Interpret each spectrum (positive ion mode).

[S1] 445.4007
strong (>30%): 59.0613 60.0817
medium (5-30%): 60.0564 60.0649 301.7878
By mass alone: 60.0817 C3H10N+, 59.0613 C2H7N2+. Ranked ion formulas (unconfirmed): C25H53N2O4+ (48% of fragment height). The spectrum may be mixed. Observed at 3.0 min. CE 40.

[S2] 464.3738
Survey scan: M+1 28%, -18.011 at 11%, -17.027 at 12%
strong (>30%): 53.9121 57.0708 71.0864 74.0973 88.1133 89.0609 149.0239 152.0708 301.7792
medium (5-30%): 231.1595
Tentative composition C28H50NO4+. Class: Benzene and substituted derivatives. (p = 0.82). Observed at 3.9 min. CE 40.
Annotated peaks: 57.0708 C4H9+ | 71.0864 C5H11+ | 149.0239 C8H5O3+ | 152.0708 C8H10NO2+

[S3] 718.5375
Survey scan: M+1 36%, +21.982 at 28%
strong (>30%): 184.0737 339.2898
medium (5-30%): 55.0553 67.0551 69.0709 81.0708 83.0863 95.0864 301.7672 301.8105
The ion is C39H77NO8P+. Observed at 3.9 min. CE 40.

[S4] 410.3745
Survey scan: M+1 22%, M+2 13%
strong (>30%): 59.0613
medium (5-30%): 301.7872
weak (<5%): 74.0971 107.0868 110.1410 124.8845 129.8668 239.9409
By mass alone: 59.0613 C2H7N2+. Ranked ion formulas (unconfirmed): C24H48N3O2+ (58% of fragment height). Observed at 2.1 min. CE 40.

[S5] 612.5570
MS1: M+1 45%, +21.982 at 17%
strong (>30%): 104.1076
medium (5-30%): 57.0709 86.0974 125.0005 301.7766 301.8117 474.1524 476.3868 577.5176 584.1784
Tentative composition C37H74NO5+. (p = 0.71). Observed at 3.4 min. CE 40.
Annotated peaks: 57.0709 C4H9+

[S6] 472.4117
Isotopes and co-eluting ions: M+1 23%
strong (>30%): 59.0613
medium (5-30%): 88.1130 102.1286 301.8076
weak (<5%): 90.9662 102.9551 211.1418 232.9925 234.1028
By mass alone: 102.1286 C6H16N+, 88.1130 C5H14N+, 59.0613 C2H7N2+. Observed at 3.4 min. CE 40.

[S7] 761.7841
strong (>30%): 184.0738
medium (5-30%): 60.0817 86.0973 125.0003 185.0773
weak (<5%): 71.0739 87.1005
By mass alone: 86.0973 C5H12N+, 60.0817 C3H10N+. The spectrum may be mixed. Observed at 5.7 min. CE 40.

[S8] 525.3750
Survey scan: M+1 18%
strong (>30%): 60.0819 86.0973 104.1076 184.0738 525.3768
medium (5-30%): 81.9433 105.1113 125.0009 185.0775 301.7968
The ion is C26H55NO7P+. Class: Glycerophospholipids. What was isolated is the M+1 isotope of that ion. (p = 0.98). Observed at 2.4 min. CE 40.

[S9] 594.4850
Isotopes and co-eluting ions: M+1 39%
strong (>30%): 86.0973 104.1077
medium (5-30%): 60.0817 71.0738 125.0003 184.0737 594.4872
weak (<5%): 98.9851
Likely the lipid LPC O-24:0 (C32H68NO6P, [M+H]+). (p = 0.78). Observed at 4.5 min. CE 40.
Annotated peaks: 60.0817 C3H10N+ | 86.0973 C5H12N+ | 98.9851 H4O4P+ | 104.1077 C5H14NO+ | 125.0003 C2H6O4P+ | 184.0737 C5H15NO4P+ | 594.4872 C32H69NO6P+ precursor

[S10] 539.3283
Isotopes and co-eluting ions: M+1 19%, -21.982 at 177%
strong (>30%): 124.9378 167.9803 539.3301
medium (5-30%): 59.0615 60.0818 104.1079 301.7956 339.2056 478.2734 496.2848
By mass alone: 104.1079 C5H14NO+. Often a marker: 104.1079 (choline); isomers are possible. Observed at 3.4 min. CE 40.

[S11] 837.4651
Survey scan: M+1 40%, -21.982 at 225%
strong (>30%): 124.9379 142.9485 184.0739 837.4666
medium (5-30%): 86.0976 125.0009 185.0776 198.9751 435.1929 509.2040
By mass alone: 86.0976 C5H12N+. Observed at 3.8 min. CE 40.

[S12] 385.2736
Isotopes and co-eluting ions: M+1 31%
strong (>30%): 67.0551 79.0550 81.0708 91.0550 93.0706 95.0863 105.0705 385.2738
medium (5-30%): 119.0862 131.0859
Ranked ion formulas (unconfirmed): C25H37O3+ (82% of fragment height). Under C25H37O3+: fragments: 131.0859 C10H11+, 119.0862 C9H11+, 105.0705 C8H9+, 95.0863 C7H11+, 93.0706 C7H9+, 91.0550 C7H7+, 81.0708 C6H9+, 79.0550 C6H7+, 67.0551 C5H7+. Observed at 3.7 min. CE 40.

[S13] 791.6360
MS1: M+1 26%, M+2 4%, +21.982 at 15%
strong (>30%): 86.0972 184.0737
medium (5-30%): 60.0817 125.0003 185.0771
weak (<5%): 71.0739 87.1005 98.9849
The ion is C44H89NO8P+. Class: Glycerophospholipids. What was isolated is the M+1 isotope of that ion. (p = 0.98). Observed at 6.9 min. CE 40.

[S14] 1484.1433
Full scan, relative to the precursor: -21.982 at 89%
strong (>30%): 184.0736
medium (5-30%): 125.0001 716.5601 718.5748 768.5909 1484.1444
Likely the lipid PC O-34:3 (C42H80NO7P, [2M+H]+). Another ion of the same compound would help confirm this. (p = 0.82). Observed at 5.4 min. CE 40.
Annotated peaks: 125.0001 C2H6O4P+ | 184.0736 C9H12O4+• | 1484.1444 C84H161N2O14P2+ precursor

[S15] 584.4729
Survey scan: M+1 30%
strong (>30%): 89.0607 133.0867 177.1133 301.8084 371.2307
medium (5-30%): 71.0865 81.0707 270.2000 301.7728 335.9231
Likely formula C30H62O9 ([M+NH4]+, ion C30H66NO9+). This scan alone may not settle the call. (p = 0.76). Observed at 3.1 min. CE 40.
Annotated peaks: 71.0865 C5H11+ | 81.0707 C6H9+ | 89.0607 C4H9O2+ | 133.0867 C6H13O3+ | 177.1133 C8H17O4+ | 270.2000 C19H26O+• | 371.2307 C16H35O9+
Structure candidates for C30H62O9 [M+NH4]+, most likely first: CCCCCCCCCCCCCCOCCOCCOCCOCCOCCOCCOCCOCCO 0.33 | CCCCCCCCOCCOCCOCCOCCOCCOCCOCCOCCOCCCCCC 0.07 | CCCCCCCOCCOCCOCCOCCOCCOCCOCCOCCOCCCCCCC 0.07 | none of these 0.53

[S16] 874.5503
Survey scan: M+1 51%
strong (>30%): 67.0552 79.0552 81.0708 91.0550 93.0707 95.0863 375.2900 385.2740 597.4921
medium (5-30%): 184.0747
By mass alone: 95.0863 C7H11+, 93.0707 C7H9+, 91.0550 C7H7+, 81.0708 C6H9+, 79.0552 C6H7+, 67.0552 C5H7+. Often a marker: 91.0550 (benzyl or tropylium); isomers are possible. Observed at 4.1 min. CE 40.

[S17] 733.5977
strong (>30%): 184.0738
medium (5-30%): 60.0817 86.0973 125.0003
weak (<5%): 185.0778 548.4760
By mass alone: 86.0973 C5H12N+, 60.0817 C3H10N+. Observed at 4.3 min. CE 40.

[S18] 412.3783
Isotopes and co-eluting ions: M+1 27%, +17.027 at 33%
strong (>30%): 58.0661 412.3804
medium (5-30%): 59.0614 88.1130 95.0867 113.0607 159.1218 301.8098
Ranked ion formulas (unconfirmed): C25H50NO3+ (58% of fragment height). If right, neutral C25H49NO3, [M+H]+. Under C25H50NO3+: fragments: 113.0607 C6H9O2+, 95.0867 C7H11+, 88.1130 C5H14N+, 58.0661 C3H8N+. Observed at 3.3 min. CE 40.

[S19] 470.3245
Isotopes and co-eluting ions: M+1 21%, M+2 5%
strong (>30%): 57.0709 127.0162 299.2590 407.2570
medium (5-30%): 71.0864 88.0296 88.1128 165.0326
By mass alone: 88.1128 C5H14N+, 71.0864 C5H11+. Observed at 2.4 min. CE 40.

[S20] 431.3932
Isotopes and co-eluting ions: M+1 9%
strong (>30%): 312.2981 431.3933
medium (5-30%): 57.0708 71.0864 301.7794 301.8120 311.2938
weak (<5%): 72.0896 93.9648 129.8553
The ion is C25H52NO4+. What was isolated is the M+1 isotope of that ion. Observed at 2.6 min. CE 40.

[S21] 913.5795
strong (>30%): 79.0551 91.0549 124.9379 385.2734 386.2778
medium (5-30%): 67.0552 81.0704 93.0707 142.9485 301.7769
By mass alone: 93.0707 C7H9+, 91.0549 C7H7+, 81.0704 C6H9+, 79.0551 C6H7+, 67.0552 C5H7+. Often a marker: 91.0549 (benzyl or tropylium); isomers are possible. The spectrum may be mixed. Observed at 3.8 min. CE 40.

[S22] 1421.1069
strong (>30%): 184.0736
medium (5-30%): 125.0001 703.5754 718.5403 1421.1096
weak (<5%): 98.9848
Tentative composition C78H156N3O14P2+. Observed at 4.8 min. CE 40.
Annotated peaks: 98.9848 H4O4P+ | 125.0001 C2H6O4P+ | 184.0736 C7H10N3O3+ | 1421.1096 C78H156N3O14P2+ precursor

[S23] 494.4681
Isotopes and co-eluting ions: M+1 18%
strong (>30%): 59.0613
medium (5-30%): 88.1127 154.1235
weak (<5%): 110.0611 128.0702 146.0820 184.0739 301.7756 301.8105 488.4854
By mass alone: 154.1235 C9H16NO+, 88.1127 C5H14N+, 59.0613 C2H7N2+. Ranked ion formulas (unconfirmed): C30H60N3O2+ (55% of fragment height). Observed at 4.0 min. CE 40.

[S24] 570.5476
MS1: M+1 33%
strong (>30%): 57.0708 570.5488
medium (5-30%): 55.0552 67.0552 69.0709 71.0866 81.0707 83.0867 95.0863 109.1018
By mass alone: 109.1018 C8H13+, 95.0863 C7H11+, 81.0707 C6H9+, 71.0866 C5H11+, 69.0709 C5H9+, 67.0552 C5H7+, 57.0708 C4H9+, 55.0552 C4H7+. Ranked ion formulas (unconfirmed): C35H72NO4+ (85% of fragment height). Observed at 4.8 min. CE 40.

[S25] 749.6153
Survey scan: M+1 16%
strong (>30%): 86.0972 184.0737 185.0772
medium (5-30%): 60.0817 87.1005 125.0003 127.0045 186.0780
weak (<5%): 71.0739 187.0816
By mass alone: 86.0972 C5H12N+, 60.0817 C3H10N+. Observed at 6.0 min. CE 40.

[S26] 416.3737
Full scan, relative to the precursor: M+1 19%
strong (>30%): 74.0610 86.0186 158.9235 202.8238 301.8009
Tentative composition C24H50NO4+. Some main peaks are unassigned, so the spectrum may be mixed. Observed at 3.6 min. CE 40.

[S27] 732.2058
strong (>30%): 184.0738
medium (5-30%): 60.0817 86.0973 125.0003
By mass alone: 86.0973 C5H12N+, 60.0817 C3H10N+. Ranked ion formulas (unconfirmed): C34H39NO15P+ (100% of fragment height); C39H35NNaO12+ (100% of fragment height). The spectrum may be mixed. Observed at 5.1 min. CE 40.

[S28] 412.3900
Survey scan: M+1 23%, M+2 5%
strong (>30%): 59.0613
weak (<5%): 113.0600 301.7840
Ranked ion formulas (unconfirmed): C24H50N3O2+ (66% of fragment height). If right, neutral C24H49N3O2, [M+H]+. Under C24H50N3O2+: assigned ions: 113.0600 C6H9O2+, 59.0613 C2H7N2+. Observed at 2.7 min. CE 40.

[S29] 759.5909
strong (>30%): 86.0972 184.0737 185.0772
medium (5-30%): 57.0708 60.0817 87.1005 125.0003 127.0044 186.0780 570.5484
By mass alone: 86.0972 C5H12N+, 60.0817 C3H10N+, 57.0708 C4H9+. The spectrum may be mixed. Observed at 4.8 min. CE 40.

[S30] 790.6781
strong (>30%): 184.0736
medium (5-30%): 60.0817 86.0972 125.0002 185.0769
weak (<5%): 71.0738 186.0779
By mass alone: 86.0972 C5H12N+, 60.0817 C3H10N+. The spectrum may be mixed. Observed at 6.9 min. CE 40.

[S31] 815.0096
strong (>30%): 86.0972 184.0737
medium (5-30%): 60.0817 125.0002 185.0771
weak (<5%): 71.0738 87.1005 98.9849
By mass alone: 86.0972 C5H12N+, 60.0817 C3H10N+. The spectrum may be mixed. Observed at 6.8 min. CE 40.

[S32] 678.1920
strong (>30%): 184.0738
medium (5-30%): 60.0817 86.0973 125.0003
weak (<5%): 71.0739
By mass alone: 86.0973 C5H12N+, 60.0817 C3H10N+. The spectrum may be mixed. Observed at 4.3 min. CE 40.

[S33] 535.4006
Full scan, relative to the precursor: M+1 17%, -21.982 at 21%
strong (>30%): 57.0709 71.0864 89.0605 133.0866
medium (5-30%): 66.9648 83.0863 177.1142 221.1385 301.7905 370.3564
By mass alone: 133.0866 C6H13O3+, 89.0605 C4H9O2+, 83.0863 C6H11+, 71.0864 C5H11+. Often a marker: 133.0866 (polyethylene glycol unit), 89.0605 (polyethylene glycol unit); isomers are possible. Observed at 3.2 min. CE 40.

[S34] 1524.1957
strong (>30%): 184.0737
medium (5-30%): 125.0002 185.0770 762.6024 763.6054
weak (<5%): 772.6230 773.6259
Likely the lipid PC 34:0 (C42H84NO8P, [2M+H]+). Another ion of the same compound would help confirm this. (p = 0.85). Observed at 6.2 min. CE 40.
Annotated peaks: 125.0002 C2H6O4P+ | 184.0737 C5H15NO4P+

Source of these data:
Sample origin: Homo sapiens
Instrument: Thermo Q Exactive HF hybrid Orbitrap
Run details: time: 4 days; material: A549 cells; strain: A549; treatment: mock infection (DMEM only)
Study: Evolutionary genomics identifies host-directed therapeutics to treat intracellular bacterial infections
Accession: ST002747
